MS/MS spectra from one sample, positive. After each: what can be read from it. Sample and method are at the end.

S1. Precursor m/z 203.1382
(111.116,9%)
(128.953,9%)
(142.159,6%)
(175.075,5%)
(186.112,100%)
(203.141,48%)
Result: Ion formula probably C9H19N2O3+. Observed at 304 s.
Assigned peaks: m/z 111.116 C8H15+ loss of CH4N2O3; m/z 186.112 C9H16NO3+ loss of NH3; m/z 203.141 precursor

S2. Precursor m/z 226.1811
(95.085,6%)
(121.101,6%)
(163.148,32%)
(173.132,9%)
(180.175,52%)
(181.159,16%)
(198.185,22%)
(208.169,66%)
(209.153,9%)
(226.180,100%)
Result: Low-mass fragments fit 163.148 C12H19+, 121.101 C9H13+, 95.085 C7H11+. Observed at 252 s.

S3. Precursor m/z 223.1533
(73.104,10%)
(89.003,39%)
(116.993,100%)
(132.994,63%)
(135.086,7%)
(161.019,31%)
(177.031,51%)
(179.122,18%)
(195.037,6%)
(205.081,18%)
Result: The ion is C10H23O5+. This scan alone may not settle the call. Much of the strong signal is not assigned to this ion. Observed at 236 s.

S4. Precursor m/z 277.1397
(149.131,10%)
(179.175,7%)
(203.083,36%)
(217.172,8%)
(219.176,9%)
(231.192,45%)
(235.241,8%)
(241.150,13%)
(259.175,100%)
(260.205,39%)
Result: Ion formula probably C14H22NaO4+. This scan alone may not settle the call. Much of the strong signal is not assigned to this ion. Observed at 272 s.

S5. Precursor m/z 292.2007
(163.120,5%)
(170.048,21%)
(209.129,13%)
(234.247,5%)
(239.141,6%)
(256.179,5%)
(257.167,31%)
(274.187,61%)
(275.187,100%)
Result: The ion is C16H26N3O2+. This scan alone may not settle the call. Much of the strong signal is not assigned to this ion. Observed at 302 s.

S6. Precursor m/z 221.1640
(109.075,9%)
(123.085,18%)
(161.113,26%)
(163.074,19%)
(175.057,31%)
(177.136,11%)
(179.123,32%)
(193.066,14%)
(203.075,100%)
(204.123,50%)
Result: Ion formula probably C13H21N2O+. This scan alone may not settle the call. Much of the strong signal is not assigned to this ion. Observed at 265 s.

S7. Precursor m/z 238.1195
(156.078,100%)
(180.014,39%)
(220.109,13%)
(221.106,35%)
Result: Ion formula probably C11H21KNO2+. Another ion of the same compound would help confirm this. Observed at 281 s.
Assigned peaks: m/z 156.078 C6H15KNO+ loss of C5H6O; m/z 220.109 C11H19KNO+ loss of H2O

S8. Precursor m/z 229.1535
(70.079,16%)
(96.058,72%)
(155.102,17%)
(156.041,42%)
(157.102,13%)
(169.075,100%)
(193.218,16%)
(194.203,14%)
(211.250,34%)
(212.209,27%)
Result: Ion formula probably C11H21N2O3+. This scan alone may not settle the call. Much of the strong signal is not assigned to this ion. Observed at 312 s.

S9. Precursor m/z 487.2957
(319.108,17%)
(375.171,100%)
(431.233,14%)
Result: Tentatively CC(C)(C)c1cc2c(c(C(C)(C)C)c1)OP(=O)(O)Oc1c(cc(C(C)(C)C)cc1C(C)(C)C)C2 (C29H43O4P, [M+H]+). Observed at 282 s.
Assigned peaks: m/z 319.108 C17H20O4P+; m/z 375.171 C21H28O4P+; m/z 431.233 C25H36O4P+ loss of C4H8
Structure candidates for C29H43O4P [M+H]+, most likely first: CC(C)(C)c1cc2c(c(C(C)(C)C)c1)OP(=O)(O)Oc1c(cc(C(C)(C)C)cc1C(C)(C)C)C2, p=0.52; CC(C)(C)c1ccc2c(C(C)(C)C)c1Cc1c(C(C)(C)C)ccc(c1C(C)(C)C)OP(=O)(O)O2, p=0.04; COP1(=O)Oc2c(cc(C(C)(C)C)cc2C(C)(C)C)-c2cc(C(C)(C)C)cc(C(C)(C)C)c2O1, p=0.04; CC(C)(C)c1cc2c(c(C(C)(C)C)c1)Cc1c(cc(C(C)(C)C)cc1C(C)(C)C)OP(=O)(O)O2, p=0.04; other, p=0.36

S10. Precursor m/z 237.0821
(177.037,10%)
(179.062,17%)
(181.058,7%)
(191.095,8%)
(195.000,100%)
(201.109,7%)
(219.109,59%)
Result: Probably not a sample metabolite as such: calcium adduct ion, CaC8H21O3S+. This scan alone may not settle the call. Observed at 328 s.

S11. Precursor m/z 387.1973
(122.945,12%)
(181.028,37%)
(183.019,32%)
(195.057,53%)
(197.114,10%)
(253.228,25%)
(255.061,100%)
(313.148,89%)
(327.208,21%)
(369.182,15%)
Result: Ion formula probably C17H32NaO8+. This scan alone may not settle the call. Much of the strong signal is not assigned to this ion. Observed at 248 s.

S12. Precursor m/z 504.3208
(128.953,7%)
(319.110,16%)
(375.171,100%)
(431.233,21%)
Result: Ion C29H47NO4P+, likely [M+NH4]+ of C29H43O4P; structure open. Observed at 274 s.
Assigned peaks: m/z 319.110 C17H20O4P+; m/z 375.171 C21H28O4P+; m/z 431.233 C25H36O4P+ loss of C4H11N
Structure candidates for C29H43O4P [M+NH4]+, most likely first: CC(C)(C)c1cc2c(c(C(C)(C)C)c1)OP(=O)(O)Oc1c(cc(C(C)(C)C)cc1C(C)(C)C)C2, p=0.36; other, p=0.64

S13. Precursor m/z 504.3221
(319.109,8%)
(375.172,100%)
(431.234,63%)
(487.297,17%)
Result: Ion formula probably C29H47NO4P+. Observed at 331 s.
Assigned peaks: m/z 319.109 C17H20O4P+; m/z 375.172 C21H28O4P+; m/z 431.234 C25H36O4P+ loss of C4H11N; m/z 487.297 C29H44O4P+ loss of NH3
Structure candidates for C29H43O4P [M+NH4]+, most likely first: CC(C)(C)c1cc2c(c(C(C)(C)C)c1)OP(=O)(O)Oc1c(cc(C(C)(C)C)cc1C(C)(C)C)C2, p=0.47; other, p=0.53

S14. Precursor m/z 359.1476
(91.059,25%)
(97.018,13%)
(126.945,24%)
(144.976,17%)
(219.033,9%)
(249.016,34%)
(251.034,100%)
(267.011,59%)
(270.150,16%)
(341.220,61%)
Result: Ion formula probably C20H23O6+. This scan alone may not settle the call. Much of the strong signal is not assigned to this ion. Observed at 307 s.

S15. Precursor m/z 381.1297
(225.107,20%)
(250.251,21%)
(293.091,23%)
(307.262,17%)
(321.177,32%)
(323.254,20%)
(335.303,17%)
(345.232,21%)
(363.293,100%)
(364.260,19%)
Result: Ion formula probably C20H22NaO6+. This scan alone may not settle the call. Much of the strong signal is not assigned to this ion. Observed at 294 s.

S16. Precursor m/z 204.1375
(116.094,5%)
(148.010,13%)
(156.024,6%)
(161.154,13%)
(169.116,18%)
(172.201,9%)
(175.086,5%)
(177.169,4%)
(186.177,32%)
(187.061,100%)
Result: Ion formula probably C13H18NO+. This scan alone may not settle the call. Much of the strong signal is not assigned to this ion. Observed at 279 s.

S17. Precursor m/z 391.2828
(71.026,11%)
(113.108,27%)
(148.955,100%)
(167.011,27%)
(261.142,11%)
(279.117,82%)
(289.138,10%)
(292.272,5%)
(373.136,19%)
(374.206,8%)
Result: Ion formula probably C24H39O4+. This scan alone may not settle the call. Much of the strong signal is not assigned to this ion. Observed at 274 s.

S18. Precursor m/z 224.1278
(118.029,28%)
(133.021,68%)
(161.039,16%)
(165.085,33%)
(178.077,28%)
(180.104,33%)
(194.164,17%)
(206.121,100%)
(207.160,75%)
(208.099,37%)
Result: Ion formula probably C12H18NO3+. This scan alone may not settle the call. Much of the strong signal is not assigned to this ion. Observed at 222 s.

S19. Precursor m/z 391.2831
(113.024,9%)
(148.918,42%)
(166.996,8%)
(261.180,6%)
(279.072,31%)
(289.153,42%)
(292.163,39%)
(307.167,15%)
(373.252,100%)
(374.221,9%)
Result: Ion formula probably C24H39O4+. This scan alone may not settle the call. Much of the strong signal is not assigned to this ion. Observed at 334 s.

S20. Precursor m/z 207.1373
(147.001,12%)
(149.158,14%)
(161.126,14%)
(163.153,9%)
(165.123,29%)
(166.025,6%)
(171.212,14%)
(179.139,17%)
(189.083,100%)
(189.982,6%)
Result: Ion formula probably C13H19O2+. This scan alone may not settle the call. Much of the strong signal is not assigned to this ion. Observed at 337 s.

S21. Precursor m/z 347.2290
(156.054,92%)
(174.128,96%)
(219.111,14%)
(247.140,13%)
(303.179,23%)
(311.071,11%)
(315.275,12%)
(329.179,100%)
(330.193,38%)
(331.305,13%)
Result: Ion formula probably C18H32N2NaO3+. Another ion of the same compound would help confirm this. Observed at 316 s.
Assigned peaks: m/z 174.128 C12H16N+; m/z 219.111 C10H16N2NaO2+; m/z 303.179 C16H26NNaO3+•

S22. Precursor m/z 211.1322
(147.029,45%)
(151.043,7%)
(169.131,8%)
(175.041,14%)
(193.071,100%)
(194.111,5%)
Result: The ion is C12H19O3+. This scan alone may not settle the call. Much of the strong signal is not assigned to this ion. Observed at 280 s.

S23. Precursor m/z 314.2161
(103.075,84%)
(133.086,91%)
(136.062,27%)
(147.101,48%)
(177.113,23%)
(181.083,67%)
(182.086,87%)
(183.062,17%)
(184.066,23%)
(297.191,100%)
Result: Ion formula probably C13H32NO7+. This scan alone may not settle the call. Observed at 236 s.

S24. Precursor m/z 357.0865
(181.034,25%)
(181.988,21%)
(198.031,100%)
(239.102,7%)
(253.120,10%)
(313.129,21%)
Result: Likely Penicillin G, CC1(C)SC2C(NC(=O)Cc3ccccc3)C(=O)N2C1C(=O)O or a close isomer (C16H18N2O4S, [M+Na]+). This scan alone may not settle the call. Observed at 228 s.
Assigned peaks: m/z 181.988 C5H5NNaO3S+; m/z 239.102 C11H15N2O4+; m/z 253.120 C15H18NaO2+
Structure candidates for C16H18N2O4S [M+Na]+, most likely first: Penicillin G, CC1(C)SC2C(NC(=O)Cc3ccccc3)C(=O)N2C1C(=O)O, p=0.82; other, p=0.18

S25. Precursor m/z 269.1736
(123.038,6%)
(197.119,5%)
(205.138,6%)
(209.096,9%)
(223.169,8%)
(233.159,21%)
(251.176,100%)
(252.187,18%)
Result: The ion is C15H25O4+. This scan alone may not settle the call. Much of the strong signal is not assigned to this ion. Observed at 301 s.

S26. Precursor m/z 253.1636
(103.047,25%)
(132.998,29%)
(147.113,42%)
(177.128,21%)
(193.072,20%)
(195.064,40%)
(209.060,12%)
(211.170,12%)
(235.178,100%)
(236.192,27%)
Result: The ion is C11H25O6+. This scan alone may not settle the call. Much of the strong signal is not assigned to this ion. Observed at 240 s.

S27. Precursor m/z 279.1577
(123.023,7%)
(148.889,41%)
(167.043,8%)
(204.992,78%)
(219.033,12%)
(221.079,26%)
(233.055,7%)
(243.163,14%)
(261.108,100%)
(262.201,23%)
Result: The ion is C16H23O4+. This scan alone may not settle the call. Much of the strong signal is not assigned to this ion. Observed at 293 s.

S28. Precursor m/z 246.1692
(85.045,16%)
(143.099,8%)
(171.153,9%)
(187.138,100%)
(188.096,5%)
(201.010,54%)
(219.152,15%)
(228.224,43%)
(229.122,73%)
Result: Ion formula probably C12H24NO4+. This scan alone may not settle the call. Much of the strong signal is not assigned to this ion. Observed at 239 s.

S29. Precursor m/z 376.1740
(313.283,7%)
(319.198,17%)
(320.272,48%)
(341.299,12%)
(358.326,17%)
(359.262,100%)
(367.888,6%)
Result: Ion formula probably C20H26NO6+. This scan alone may not settle the call. Much of the strong signal is not assigned to this ion. Observed at 299 s.

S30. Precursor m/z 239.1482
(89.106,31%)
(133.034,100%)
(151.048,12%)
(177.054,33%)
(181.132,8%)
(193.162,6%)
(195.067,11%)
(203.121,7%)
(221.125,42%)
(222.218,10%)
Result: Ion formula probably C10H23O6+. This scan alone may not settle the call. Much of the strong signal is not assigned to this ion. Observed at 246 s.

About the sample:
Organism or sample type: Homo sapiens
Acquired on: LTQ Orbitrap Velos
Study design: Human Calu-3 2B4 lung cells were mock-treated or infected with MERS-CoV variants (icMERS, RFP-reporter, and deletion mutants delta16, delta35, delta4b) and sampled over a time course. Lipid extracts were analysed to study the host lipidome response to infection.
Treatment: MERS-CoV delta35 mutant infection
Material: Calu-3 2B4 cells
Time: 3 hours
Method: lipidomics, positive mode
Data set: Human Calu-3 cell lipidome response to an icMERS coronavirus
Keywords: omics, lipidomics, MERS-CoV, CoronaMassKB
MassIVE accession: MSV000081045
